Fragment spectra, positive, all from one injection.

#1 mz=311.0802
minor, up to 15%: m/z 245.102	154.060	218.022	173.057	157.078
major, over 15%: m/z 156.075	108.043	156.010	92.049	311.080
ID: [M+H]+ of C12H14N4O4S, probably Sulfadimethoxine, COc1cc(NS(=O)(=O)c2ccc(N)cc2)nc(OC)n1. Likely class: Benzene and substituted derivatives. (p = 0.79). RT 265 s.
Structure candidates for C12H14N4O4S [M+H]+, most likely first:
79% Sulfadimethoxine, COc1cc(NS(=O)(=O)c2ccc(N)cc2)nc(OC)n1
9% sulphamoprine, COc1cc(OC)nc(NS(=O)(=O)c2ccc(N)cc2)n1
5% Sulfadoxine, COc1ncnc(NS(=O)(=O)c2ccc(N)cc2)c1OC
7% other
Peaks:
92.049 C6H6N+ (*c1ccc(N)cc1)
108.043 C6H6NO+
154.060 C6H8N3O2+ (*Nc1cc(OC)nc(OC)n1)
156.010 C6H6NO2S+ (*S(=O)(=O)c1ccc(N)cc1)
156.075 C6H10N3O2+ (*Nc1cc(OC)nc(OC)n1)
218.022 C6H8N3O4S+ (*S(=O)(=O)Nc1cc(OC)nc(OC)n1)
245.102 C12H13N4O2+ (H2O2S lost)
311.080 precursor

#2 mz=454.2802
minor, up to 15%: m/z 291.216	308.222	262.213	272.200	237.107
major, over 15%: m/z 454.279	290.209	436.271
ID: Ion C24H40NO7+, likely [M+H]+ of C24H39NO7; structure open. (p = 0.87). RT 268 s.
Peaks:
262.213 C17H28NO+ (C7H12O6 lost)
272.200 C18H26NO+ (C6H14O6 lost)
290.209 C18H28NO2+ (C6H12O5 lost)
291.216 C15H31O5+ (C9H9NO2 lost)
308.222 C18H30NO3+ (C6H10O4 lost)
436.271 C24H38NO6+ (H2O lost)
454.279 precursor

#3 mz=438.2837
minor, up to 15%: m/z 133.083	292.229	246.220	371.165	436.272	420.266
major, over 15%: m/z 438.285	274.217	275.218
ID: Ion formula probably C24H40NO6+. (p = 0.57). RT 280 s.
Peaks:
246.220 C17H28N+ (C7H12O6 lost)
274.217 C18H28NO+ (C6H12O5 lost)
438.285 precursor

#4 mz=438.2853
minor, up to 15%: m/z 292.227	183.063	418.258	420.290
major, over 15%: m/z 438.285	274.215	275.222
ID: Ion formula probably C24H40NO6+. (p = 0.57). RT 281 s.
Peaks:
183.063 C9H11O4+
274.215 C18H28NO+ (C6H12O5 lost)
292.227 C18H30NO2+ (C6H10O4 lost)
438.285 precursor

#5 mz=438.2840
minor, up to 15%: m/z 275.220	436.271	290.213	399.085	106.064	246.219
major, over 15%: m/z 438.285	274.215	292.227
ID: Ion formula probably C24H40NO6+. (p = 0.57). RT 285 s.
Peaks:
106.064 C7H8N+
246.219 C17H28N+ (C7H12O6 lost)
274.215 C18H28NO+ (C6H12O5 lost)
292.227 C18H30NO2+ (C6H10O4 lost)
438.285 precursor

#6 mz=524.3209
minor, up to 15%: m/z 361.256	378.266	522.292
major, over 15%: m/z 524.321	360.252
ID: Ion C28H46NO8+, likely [M+H]+ of C28H45NO8; structure open. This scan alone may not settle the call. (p = 0.83). RT 293 s.
Peaks:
360.252 C22H34NO3+ (C6H12O5 lost)
524.321 precursor

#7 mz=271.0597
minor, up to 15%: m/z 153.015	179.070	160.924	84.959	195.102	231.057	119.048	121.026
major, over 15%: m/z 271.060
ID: Composition C15H11O5+; not identified further. RT 298 s.

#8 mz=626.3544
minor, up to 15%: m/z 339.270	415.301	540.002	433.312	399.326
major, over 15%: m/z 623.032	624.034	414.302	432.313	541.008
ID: Ion C32H52NO11+, likely [M+H]+ of C32H51NO11; structure open. Much of the strong signal is not assigned to this ion. RT 318 s.

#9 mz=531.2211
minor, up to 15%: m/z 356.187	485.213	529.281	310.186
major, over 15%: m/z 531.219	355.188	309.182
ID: Ion C26H36NaO10+, likely [M+Na]+ of C26H36O10; structure open. (p = 0.90). RT 358 s.
Peaks:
485.213 C25H34NaO8+ (CH2O2 lost)
531.219 precursor

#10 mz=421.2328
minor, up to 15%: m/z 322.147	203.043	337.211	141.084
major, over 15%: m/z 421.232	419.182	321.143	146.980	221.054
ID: Ion C18H39NaO7P+, likely [M+Na]+ of C18H39O7P; structure open. Likely class: Organic phosphoric acids and derivatives. This scan alone may not settle the call. (p = 0.93). RT 440 s.
Structure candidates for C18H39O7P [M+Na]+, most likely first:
16% Tri(butoxyethyl)phosphate, CCCCOCCOP(=O)(OCCOCCCC)OCCOCCCC
84% other
Peaks:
146.980 C2H5NaO4P+
321.143 C12H27NaO6P+ (C6H12O lost)
337.211 C16H34O5P+ (C2H5NaO2 lost)
421.232 precursor

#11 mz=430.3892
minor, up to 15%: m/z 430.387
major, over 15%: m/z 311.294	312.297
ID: Tentatively bis(2-hydroxyethyl)-methyl-(2-octadecanoyloxyethyl)azanium, CCCCCCCCCCCCCCCCCC(=O)OCC[N+](C)(CCO)CCO or a related isomer (C25H52NO4, [M]+). (p = 0.62). RT 481 s.
Structure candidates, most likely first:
62% bis(2-hydroxyethyl)-methyl-(2-octadecanoyloxyethyl)azanium, CCCCCCCCCCCCCCCCCC(=O)OCC[N+](C)(CCO)CCO as [M]+
4% 2-(2-prop-2-enoxyethoxy)ethyl octadecanoate, C=CCOCCOCCOC(=O)CCCCCCCCCCCCCCCCC as [M+NH4]+
3% 2-[2-[2-(methylamino)ethoxy]ethoxy]ethyl octadecanoate, CCCCCCCCCCCCCCCCCC(=O)OCCOCCOCCNC as [M+H]+
31% other
Peaks:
311.294 C20H39O2+ (C5H13NO2 lost)
430.387 precursor

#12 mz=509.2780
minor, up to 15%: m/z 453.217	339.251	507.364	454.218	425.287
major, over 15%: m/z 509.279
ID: [M+Na]+ of C29H43O4P; best candidate, uncertain: CC(C)(C)c1cc2c(c(C(C)(C)C)c1)OP(=O)(O)Oc1c(cc(C(C)(C)C)cc1C(C)(C)C)C2. This ion alone may not settle the call. (p = 0.53). RT 494 s.
Peaks:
453.217 C25H35NaO4P+ (C4H8 lost)
509.279 precursor

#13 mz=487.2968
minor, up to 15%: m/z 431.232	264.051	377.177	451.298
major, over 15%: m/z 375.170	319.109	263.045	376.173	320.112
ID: [M+H]+ of C29H43O4P; best candidate, uncertain: CC(C)(C)c1cc2c(c(C(C)(C)C)c1)OP(=O)(O)Oc1c(cc(C(C)(C)C)cc1C(C)(C)C)C2. Likely class: Organic phosphoric acids and derivatives. (p = 0.58). RT 496 s.
Structure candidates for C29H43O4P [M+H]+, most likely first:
58% CC(C)(C)c1cc2c(c(C(C)(C)C)c1)OP(=O)(O)Oc1c(cc(C(C)(C)C)cc1C(C)(C)C)C2
42% other
Peaks:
319.109 C17H20O4P+ (C12H24 lost)
375.170 C21H28O4P+ (C8H16 lost)
431.232 C25H36O4P+ (C4H8 lost)

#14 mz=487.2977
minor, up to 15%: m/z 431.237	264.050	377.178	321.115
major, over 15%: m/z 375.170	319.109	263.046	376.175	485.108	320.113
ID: [M+H]+ of C29H43O4P; best candidate, uncertain: CC(C)(C)c1cc2c(c(C(C)(C)C)c1)OP(=O)(O)Oc1c(cc(C(C)(C)C)cc1C(C)(C)C)C2. Likely class: Organic phosphoric acids and derivatives. (p = 0.58). RT 497 s.
Structure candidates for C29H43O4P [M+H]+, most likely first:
58% CC(C)(C)c1cc2c(c(C(C)(C)C)c1)OP(=O)(O)Oc1c(cc(C(C)(C)C)cc1C(C)(C)C)C2
42% other
Peaks:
319.109 C17H20O4P+ (C12H24 lost)
375.170 C21H28O4P+ (C8H16 lost)

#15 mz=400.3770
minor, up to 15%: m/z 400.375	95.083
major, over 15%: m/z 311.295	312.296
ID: Ion C24H50NO3+, likely [M]+ of C24H50NO3; structure open. (p = 0.83). RT 498 s.
Structure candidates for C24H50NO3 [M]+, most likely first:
46% 2-hydroxyethyl-dimethyl-(2-octadecanoyloxyethyl)azanium, CCCCCCCCCCCCCCCCCC(=O)OCC[N+](C)(C)CCO
54% other
Peaks:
311.295 C20H39O2+ (C4H11NO lost)
400.375 precursor

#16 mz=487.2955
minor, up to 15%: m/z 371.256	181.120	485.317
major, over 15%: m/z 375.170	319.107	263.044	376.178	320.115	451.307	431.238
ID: [M+H]+ of C29H43O4P; best candidate, uncertain: CC(C)(C)c1cc2c(c(C(C)(C)C)c1)OP(=O)(O)Oc1c(cc(C(C)(C)C)cc1C(C)(C)C)C2. (p = 0.56). RT 500 s.
Structure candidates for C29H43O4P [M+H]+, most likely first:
56% CC(C)(C)c1cc2c(c(C(C)(C)C)c1)OP(=O)(O)Oc1c(cc(C(C)(C)C)cc1C(C)(C)C)C2
44% other
Peaks:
319.107 C17H20O4P+ (C12H24 lost)
375.170 C21H28O4P+ (C8H16 lost)

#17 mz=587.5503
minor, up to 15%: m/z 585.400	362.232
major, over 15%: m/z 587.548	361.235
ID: Composition C36H72N2NaO2+; not identified further. This ion alone may not settle the call. RT 542 s.

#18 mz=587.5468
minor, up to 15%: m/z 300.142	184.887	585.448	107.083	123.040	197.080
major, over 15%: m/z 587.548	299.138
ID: Composition C36H72N2NaO2+; not identified further. This ion alone may not settle the call. RT 573 s.

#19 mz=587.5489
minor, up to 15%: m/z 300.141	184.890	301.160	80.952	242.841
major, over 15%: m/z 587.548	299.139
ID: Composition C36H72N2NaO2+; not identified further. This ion alone may not settle the call. RT 574 s.

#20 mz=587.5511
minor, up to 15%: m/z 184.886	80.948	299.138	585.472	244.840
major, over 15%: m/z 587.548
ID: Composition C36H72N2NaO2+; not identified further. This ion alone may not settle the call. RT 579 s.

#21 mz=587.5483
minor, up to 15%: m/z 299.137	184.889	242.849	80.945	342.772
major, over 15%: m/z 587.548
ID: Composition C36H72N2NaO2+; not identified further. This ion alone may not settle the call. RT 581 s.

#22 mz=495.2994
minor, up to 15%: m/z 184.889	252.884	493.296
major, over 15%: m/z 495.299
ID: Composition C29H45NaO3P+; not identified further. This ion alone may not settle the call. RT 585 s.

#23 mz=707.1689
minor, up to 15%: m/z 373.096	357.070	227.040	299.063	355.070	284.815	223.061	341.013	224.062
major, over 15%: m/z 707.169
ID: Likely siloxane background ion. This scan alone may not settle the call. (p = 0.92). RT 602 s.

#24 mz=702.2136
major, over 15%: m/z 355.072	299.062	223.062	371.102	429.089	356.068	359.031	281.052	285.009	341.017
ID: Formula candidates: C37H36NO13+ (93% of fragment height). RT 604 s.

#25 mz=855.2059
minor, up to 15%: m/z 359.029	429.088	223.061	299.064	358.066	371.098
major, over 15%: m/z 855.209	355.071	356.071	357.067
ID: Likely siloxane background ion. (p = 0.95). RT 661 s.

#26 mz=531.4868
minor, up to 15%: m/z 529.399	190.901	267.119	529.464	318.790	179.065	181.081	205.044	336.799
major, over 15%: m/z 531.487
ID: Composition C32H64N2NaO2+; not identified further. This ion alone may not settle the call. RT 669 s.

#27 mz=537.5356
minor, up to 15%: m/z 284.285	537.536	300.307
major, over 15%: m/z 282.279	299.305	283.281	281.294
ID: Tentatively N-[2-(hexadecanoylamino)ethyl]hexadecanamide, CCCCCCCCCCCCCCCC(=O)NCCNC(=O)CCCCCCCCCCCCCCC or a related isomer (C34H68N2O2, [M+H]+). Likely class: Fatty Acyls. (p = 0.68). RT 715 s.
Structure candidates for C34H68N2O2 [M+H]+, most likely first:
68% N-[2-(hexadecanoylamino)ethyl]hexadecanamide, CCCCCCCCCCCCCCCC(=O)NCCNC(=O)CCCCCCCCCCCCCCC
32% other
Peaks:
281.294 C18H37N2+
282.279 C18H36NO+
299.305 C18H39N2O+
537.536 precursor

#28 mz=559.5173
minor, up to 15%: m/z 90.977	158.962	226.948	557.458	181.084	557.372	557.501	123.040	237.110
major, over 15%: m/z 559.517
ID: Likely inorganic or metal-containing ion. This scan alone may not settle the call. (p = 0.75). RT 748 s.

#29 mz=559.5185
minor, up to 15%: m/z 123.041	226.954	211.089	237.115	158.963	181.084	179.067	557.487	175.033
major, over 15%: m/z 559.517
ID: Likely inorganic or metal-containing ion. This scan alone may not settle the call. (p = 0.66). RT 751 s.

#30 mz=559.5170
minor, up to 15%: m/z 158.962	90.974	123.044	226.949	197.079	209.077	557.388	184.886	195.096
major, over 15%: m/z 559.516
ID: Likely inorganic or metal-containing ion. This scan alone may not settle the call. (p = 0.74). RT 753 s.

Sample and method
Species: Homo sapiens
Mass spectrometer: maXis
Preparation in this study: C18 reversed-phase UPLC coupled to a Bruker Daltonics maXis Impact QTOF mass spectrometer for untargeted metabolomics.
Method: C18 RP-UPLC, Bruker maXis Impact
Dataset: ONR Fecal match - ONR Plasma match
MassIVE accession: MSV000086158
